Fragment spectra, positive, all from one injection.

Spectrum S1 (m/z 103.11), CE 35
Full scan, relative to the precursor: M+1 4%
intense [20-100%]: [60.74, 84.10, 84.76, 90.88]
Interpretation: Best ion formula, uncertain: C6H15O+. This spectrum alone may not be enough to confirm it. RT = 3.5 min

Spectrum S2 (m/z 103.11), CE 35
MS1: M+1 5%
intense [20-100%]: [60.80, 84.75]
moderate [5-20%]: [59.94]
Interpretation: Best ion formula, uncertain: C6H15O+. This spectrum alone may not be enough to confirm it. RT = 4.5 min

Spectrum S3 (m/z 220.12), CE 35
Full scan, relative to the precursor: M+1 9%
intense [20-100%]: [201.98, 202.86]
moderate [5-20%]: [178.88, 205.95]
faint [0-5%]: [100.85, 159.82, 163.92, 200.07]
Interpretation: Best ion formula, uncertain: C10H14N5O+. This spectrum alone may not be enough to confirm it. RT = 5.3 min

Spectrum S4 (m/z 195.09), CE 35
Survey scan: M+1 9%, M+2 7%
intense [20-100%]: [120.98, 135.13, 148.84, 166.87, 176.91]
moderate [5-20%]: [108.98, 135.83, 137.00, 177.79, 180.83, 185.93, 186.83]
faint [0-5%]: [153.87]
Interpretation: Best ion formula, uncertain: C8H11N4O2+. This spectrum alone may not be enough to confirm it. RT = 5.3 min

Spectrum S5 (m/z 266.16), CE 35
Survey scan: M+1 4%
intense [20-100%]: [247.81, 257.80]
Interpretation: Reads as multiply charged ion. This ion alone may not settle the call. Confidence 0.90. RT = 8.6 min

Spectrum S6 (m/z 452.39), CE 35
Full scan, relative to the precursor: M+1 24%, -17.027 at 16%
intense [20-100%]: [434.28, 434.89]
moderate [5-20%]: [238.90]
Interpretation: Best ion formula, uncertain: C24H54NO6+. This spectrum alone may not be enough to confirm it. RT = 62.9 min

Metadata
Organism listed for the study: Solanum lycopersicum
Acquired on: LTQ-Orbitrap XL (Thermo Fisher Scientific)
This injection: ecotype: Micro-Tom; organism: Solanum lycopersicum; tissue: fruit
Project: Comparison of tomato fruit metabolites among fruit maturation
